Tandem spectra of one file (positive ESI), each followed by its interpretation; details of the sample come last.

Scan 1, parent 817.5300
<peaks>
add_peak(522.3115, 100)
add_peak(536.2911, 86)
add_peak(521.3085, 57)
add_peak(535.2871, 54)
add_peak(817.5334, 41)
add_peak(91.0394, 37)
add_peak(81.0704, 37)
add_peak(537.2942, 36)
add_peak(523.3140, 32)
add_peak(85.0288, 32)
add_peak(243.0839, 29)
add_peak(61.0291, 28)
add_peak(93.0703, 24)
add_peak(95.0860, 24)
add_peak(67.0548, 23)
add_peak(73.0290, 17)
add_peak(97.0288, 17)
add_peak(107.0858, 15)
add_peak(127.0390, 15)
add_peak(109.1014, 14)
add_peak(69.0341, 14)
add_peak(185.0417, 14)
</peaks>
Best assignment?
By mass alone: 95.0860 C7H11+, 93.0703 C7H9+, 91.0394 C3H7O3+, 85.0288 C4H5O2+, 81.0704 C6H9+. Observed at 8.2 min.

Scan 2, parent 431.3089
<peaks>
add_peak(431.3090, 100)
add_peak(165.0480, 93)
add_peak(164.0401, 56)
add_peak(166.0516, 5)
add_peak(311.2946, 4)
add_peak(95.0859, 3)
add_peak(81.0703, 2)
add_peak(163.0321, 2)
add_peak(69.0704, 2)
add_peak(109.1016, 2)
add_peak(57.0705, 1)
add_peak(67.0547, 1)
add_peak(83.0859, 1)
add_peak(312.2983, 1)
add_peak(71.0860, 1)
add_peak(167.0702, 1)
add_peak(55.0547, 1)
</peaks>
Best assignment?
Not annotated. Observed at 8.2 min.

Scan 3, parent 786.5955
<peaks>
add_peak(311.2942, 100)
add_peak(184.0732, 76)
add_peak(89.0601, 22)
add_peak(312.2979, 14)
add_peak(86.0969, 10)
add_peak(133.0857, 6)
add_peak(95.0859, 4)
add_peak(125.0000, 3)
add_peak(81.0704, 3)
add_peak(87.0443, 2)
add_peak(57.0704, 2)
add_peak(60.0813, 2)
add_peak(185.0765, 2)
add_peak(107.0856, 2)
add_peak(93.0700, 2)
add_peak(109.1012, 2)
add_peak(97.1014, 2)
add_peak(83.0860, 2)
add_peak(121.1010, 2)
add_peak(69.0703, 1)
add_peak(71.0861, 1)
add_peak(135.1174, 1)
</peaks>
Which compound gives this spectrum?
By mass alone: 89.0601 C4H9O2+, 86.0969 C5H12N+. Possible markers: 89.0601 (polyethylene glycol unit). Observed at 8.3 min.

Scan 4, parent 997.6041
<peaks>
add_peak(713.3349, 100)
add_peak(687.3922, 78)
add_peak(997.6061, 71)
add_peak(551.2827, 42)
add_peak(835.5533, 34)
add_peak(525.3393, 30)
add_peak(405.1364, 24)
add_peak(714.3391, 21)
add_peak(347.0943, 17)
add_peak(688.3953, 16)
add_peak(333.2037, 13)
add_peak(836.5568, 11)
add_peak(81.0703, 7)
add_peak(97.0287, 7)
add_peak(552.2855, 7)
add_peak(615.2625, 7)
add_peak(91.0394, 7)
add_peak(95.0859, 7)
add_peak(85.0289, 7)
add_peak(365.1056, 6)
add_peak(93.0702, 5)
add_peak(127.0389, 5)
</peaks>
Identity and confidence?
By mass alone: 97.0287 C5H5O2+, 95.0859 C7H11+, 91.0394 C3H7O3+, 85.0289 C4H5O2+, 81.0703 C6H9+. Observed at 8.3 min.

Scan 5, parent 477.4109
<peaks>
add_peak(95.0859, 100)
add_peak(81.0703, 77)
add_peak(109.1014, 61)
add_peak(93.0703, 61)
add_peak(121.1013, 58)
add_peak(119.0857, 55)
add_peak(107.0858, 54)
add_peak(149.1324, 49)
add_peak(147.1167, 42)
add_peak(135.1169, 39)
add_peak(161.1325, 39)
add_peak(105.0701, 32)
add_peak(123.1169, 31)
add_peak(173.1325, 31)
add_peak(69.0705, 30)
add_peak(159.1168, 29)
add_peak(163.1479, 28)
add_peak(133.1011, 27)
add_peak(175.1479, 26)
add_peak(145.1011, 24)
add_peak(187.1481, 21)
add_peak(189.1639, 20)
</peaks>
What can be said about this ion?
By mass alone: 119.0857 C9H11+, 109.1014 C8H13+, 95.0859 C7H11+, 93.0703 C7H9+, 81.0703 C6H9+. Observed at 8.3 min.

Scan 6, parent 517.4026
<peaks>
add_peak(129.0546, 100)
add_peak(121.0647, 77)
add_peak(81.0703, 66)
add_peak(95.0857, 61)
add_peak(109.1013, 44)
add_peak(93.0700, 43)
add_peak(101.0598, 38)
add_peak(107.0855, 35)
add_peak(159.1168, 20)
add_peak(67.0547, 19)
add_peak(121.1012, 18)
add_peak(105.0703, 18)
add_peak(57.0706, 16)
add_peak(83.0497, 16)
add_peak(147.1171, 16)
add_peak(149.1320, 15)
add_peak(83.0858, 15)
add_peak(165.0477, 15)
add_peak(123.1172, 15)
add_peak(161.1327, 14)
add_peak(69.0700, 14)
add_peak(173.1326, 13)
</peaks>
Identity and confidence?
By mass alone: 129.0546 C6H9O3+, 121.0647 C8H9O+, 109.1013 C8H13+, 95.0857 C7H11+, 81.0703 C6H9+. Observed at 8.3 min.

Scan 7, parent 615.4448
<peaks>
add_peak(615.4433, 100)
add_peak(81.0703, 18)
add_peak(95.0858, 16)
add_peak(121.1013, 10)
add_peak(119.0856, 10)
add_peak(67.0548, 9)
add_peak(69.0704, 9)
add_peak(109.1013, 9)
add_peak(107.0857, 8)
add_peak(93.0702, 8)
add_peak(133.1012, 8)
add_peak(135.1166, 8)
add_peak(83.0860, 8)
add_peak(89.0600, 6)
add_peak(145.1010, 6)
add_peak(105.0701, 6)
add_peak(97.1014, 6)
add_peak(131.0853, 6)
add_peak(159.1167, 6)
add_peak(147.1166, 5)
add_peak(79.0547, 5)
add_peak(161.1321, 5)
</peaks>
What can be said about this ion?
By mass alone: 119.0856 C9H11+, 109.1013 C8H13+, 107.0857 C8H11+, 95.0858 C7H11+, 81.0703 C6H9+. Observed at 8.4 min.

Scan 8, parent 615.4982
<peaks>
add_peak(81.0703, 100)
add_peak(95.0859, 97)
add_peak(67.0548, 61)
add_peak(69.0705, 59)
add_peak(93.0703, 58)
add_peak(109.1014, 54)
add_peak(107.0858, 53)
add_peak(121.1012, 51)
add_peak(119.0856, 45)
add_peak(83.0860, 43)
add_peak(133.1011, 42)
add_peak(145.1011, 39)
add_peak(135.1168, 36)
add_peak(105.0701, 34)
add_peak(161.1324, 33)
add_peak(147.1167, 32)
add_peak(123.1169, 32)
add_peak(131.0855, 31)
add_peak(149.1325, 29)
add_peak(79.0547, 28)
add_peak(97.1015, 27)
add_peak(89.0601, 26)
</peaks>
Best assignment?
By mass alone: 109.1014 C8H13+, 107.0858 C8H11+, 95.0859 C7H11+, 93.0703 C7H9+, 81.0703 C6H9+. Observed at 8.4 min.

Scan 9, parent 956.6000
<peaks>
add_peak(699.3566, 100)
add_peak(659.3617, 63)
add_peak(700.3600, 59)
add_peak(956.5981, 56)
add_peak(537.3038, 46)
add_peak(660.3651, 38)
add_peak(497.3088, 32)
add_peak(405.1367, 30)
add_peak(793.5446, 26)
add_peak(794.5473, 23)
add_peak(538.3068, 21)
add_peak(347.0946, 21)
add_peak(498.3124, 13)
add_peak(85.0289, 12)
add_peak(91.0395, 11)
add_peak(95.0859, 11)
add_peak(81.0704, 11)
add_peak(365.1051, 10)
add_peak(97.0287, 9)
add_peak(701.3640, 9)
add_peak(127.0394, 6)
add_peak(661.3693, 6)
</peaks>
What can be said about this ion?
By mass alone: 97.0287 C5H5O2+, 95.0859 C7H11+, 91.0395 C3H7O3+, 85.0289 C4H5O2+, 81.0704 C6H9+. Observed at 8.4 min.

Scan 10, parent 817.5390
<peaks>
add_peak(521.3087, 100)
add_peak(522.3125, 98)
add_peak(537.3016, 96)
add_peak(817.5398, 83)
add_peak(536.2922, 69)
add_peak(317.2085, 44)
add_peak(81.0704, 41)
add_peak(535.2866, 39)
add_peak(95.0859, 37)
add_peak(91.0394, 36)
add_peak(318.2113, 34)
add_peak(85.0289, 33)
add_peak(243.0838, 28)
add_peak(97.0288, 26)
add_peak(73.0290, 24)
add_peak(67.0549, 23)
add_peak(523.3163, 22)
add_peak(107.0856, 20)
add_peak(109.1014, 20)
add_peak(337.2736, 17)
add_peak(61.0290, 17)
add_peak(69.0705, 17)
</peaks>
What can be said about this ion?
By mass alone: 97.0288 C5H5O2+, 95.0859 C7H11+, 91.0394 C3H7O3+, 85.0289 C4H5O2+, 81.0704 C6H9+. Observed at 8.4 min.

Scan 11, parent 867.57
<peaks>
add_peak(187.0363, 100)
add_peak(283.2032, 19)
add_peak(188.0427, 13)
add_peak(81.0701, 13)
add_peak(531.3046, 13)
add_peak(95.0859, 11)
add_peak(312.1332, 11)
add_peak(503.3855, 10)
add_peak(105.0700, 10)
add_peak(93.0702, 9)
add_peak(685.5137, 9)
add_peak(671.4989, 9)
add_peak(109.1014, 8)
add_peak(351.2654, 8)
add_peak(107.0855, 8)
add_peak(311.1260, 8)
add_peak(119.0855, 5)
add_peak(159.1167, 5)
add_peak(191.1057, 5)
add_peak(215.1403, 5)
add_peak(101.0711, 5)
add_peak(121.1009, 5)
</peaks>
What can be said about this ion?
By mass alone: 109.1014 C8H13+, 105.0700 C8H9+, 95.0859 C7H11+, 93.0702 C7H9+, 81.0701 C6H9+. Observed at 8.5 min.

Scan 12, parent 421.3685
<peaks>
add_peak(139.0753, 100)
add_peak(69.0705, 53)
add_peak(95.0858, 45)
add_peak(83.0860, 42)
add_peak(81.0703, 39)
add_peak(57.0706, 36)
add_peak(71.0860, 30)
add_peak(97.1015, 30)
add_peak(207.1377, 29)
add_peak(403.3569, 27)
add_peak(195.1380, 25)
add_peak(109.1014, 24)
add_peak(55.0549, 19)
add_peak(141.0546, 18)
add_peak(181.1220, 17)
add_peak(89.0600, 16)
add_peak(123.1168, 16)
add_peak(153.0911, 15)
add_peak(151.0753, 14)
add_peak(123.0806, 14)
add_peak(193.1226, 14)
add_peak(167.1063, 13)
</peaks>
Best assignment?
By mass alone: 97.1015 C7H13+, 95.0858 C7H11+, 83.0860 C6H11+, 81.0703 C6H9+, 71.0860 C5H11+. Observed at 8.5 min.

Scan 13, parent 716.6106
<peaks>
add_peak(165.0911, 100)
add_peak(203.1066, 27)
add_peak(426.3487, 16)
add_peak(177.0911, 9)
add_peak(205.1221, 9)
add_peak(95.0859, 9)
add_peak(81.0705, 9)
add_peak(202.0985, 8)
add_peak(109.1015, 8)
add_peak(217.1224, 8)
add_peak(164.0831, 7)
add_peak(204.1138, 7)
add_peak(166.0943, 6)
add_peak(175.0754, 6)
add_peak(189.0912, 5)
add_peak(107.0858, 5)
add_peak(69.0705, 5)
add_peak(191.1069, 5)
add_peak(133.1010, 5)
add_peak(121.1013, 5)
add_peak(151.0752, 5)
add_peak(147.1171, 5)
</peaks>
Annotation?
By mass alone: 165.0911 C10H13O2+, 109.1015 C8H13+, 107.0858 C8H11+, 95.0859 C7H11+. Observed at 8.6 min.

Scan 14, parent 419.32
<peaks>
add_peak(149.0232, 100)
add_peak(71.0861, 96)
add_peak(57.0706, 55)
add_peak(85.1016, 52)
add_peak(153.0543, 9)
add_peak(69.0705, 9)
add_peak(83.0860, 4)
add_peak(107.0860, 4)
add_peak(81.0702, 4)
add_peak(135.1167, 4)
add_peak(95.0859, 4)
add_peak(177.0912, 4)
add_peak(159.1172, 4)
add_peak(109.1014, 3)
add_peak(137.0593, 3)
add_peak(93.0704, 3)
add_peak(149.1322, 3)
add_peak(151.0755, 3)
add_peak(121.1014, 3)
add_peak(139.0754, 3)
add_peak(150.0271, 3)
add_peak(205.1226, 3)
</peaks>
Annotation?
By mass alone: 153.0543 C8H9O3+, 149.0232 C8H5O3+, 85.1016 C6H13+, 71.0861 C5H11+. Possible markers: 149.0232 (phthalate). Observed at 8.6 min.

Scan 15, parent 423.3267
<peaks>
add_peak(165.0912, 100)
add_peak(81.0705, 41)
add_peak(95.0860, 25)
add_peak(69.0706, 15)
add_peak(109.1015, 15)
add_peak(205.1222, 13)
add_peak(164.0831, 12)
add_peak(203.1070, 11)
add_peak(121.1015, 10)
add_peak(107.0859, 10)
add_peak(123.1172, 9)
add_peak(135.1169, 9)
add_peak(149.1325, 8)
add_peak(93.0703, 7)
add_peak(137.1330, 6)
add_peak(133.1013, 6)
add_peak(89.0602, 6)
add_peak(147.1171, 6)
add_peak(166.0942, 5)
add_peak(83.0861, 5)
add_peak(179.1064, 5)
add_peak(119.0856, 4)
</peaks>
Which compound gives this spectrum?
By mass alone: 165.0912 C10H13O2+, 123.1172 C9H15+, 109.1015 C8H13+, 107.0859 C8H11+, 95.0860 C7H11+. Observed at 8.6 min.

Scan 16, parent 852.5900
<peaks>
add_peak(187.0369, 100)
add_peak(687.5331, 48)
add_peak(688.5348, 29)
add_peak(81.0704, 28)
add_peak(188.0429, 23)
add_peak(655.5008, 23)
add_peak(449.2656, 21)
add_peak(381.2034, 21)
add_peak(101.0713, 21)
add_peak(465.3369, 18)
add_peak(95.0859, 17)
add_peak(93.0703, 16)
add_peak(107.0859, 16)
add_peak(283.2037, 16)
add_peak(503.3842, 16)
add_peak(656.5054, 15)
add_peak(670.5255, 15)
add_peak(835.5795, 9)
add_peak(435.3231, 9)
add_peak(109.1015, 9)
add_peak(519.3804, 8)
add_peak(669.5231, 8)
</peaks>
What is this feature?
By mass alone: 109.1015 C8H13+, 107.0859 C8H11+, 101.0713 C4H9N2O+, 95.0859 C7H11+, 93.0703 C7H9+. Observed at 8.6 min.

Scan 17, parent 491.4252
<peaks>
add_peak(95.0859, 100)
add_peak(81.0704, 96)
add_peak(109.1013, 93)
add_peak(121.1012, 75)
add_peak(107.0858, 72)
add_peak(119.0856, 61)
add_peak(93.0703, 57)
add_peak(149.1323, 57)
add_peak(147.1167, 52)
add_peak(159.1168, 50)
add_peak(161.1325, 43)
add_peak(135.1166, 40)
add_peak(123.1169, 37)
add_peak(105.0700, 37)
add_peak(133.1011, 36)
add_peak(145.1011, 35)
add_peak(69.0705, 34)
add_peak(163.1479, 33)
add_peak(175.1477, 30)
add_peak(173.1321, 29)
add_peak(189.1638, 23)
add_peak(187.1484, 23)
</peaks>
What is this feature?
By mass alone: 119.0856 C9H11+, 109.1013 C8H13+, 107.0858 C8H11+, 95.0859 C7H11+, 81.0704 C6H9+. Observed at 8.6 min.

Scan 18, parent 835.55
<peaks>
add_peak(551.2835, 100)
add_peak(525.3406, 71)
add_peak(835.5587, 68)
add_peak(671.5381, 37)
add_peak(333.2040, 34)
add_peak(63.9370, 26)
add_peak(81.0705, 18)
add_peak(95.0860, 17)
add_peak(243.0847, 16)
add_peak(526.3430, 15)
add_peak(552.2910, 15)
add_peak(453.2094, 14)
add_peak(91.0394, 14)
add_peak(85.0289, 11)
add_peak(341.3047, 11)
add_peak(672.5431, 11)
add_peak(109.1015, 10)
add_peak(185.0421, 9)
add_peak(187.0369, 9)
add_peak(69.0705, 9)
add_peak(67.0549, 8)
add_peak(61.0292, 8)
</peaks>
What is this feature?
By mass alone: 109.1015 C8H13+, 95.0860 C7H11+, 91.0394 C3H7O3+, 85.0289 C4H5O2+. Observed at 8.6 min.

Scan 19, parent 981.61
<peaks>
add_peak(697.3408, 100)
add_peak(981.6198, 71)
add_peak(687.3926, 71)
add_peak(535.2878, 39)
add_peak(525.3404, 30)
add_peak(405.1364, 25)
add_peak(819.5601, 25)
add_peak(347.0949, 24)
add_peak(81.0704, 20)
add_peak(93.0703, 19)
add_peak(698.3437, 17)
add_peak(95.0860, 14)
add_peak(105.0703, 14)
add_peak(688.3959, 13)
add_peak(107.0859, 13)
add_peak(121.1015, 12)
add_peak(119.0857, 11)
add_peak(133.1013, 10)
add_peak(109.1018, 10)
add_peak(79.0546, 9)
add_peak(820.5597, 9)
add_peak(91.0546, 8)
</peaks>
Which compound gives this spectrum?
By mass alone: 107.0859 C8H11+, 105.0703 C8H9+, 95.0860 C7H11+, 93.0703 C7H9+, 81.0704 C6H9+. Observed at 8.7 min.

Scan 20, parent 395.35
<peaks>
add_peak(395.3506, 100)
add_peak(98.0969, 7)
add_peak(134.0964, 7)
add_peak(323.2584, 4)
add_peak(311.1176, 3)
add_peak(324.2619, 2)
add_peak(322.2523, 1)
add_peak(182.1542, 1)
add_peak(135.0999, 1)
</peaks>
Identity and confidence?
By mass alone: 134.0964 C9H12N+, 98.0969 C6H12N+. Observed at 8.8 min.

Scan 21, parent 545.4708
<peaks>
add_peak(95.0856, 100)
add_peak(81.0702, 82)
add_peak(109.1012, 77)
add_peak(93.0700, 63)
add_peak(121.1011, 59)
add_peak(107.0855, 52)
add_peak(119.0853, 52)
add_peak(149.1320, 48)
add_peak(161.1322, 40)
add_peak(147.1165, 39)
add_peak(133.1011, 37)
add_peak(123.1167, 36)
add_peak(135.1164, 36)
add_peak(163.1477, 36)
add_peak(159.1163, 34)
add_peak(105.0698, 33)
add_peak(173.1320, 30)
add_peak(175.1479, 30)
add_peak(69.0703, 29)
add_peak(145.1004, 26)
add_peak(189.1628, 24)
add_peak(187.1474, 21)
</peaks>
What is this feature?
By mass alone: 109.1012 C8H13+, 107.0855 C8H11+, 95.0856 C7H11+, 93.0700 C7H9+, 81.0702 C6H9+. Observed at 8.9 min.

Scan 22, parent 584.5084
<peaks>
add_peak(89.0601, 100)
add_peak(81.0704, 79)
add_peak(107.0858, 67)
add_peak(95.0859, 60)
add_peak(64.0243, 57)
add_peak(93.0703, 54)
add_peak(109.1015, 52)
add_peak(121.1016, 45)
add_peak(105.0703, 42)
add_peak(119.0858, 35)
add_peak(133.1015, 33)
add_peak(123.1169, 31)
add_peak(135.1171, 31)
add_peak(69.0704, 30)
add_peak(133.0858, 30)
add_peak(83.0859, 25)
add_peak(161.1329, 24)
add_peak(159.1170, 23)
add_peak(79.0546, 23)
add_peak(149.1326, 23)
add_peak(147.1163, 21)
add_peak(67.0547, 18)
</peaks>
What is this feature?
By mass alone: 107.0858 C8H11+, 95.0859 C7H11+, 93.0703 C7H9+, 89.0601 C4H9O2+, 81.0704 C6H9+. Possible markers: 89.0601 (polyethylene glycol unit). Observed at 8.9 min.

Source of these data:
Organism or sample type: Euphorbiaceae
MS platform: Q-Exactive Plus
Preparation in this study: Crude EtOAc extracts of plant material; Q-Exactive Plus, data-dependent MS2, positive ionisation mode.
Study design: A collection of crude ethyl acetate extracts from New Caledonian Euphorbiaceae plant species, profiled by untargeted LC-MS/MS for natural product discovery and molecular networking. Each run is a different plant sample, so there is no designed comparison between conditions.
Extract: ethyl acetate
Setting: New Caledonia
Material: plant crude extract
Method: Q-Exactive Plus, ddMS2, positive mode
Study: New Caledonian Euphorbiaceae part1
